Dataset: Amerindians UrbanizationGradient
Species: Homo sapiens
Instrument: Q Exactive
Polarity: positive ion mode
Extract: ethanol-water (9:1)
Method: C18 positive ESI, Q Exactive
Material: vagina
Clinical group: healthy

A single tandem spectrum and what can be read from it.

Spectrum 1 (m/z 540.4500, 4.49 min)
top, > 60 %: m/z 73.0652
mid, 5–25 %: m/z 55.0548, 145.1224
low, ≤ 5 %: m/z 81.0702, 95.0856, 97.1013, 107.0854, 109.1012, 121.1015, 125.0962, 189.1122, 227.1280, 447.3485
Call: Ion formula probably C28H62NO8+. A better scan would help confirm this.
Ranked candidates for C28H58O8 [M+NH4]+: 0.31 Poly THF n7, OCCCCOCCCCOCCCCOCCCCOCCCCOCCCCOCCCCO; 0.69 something else
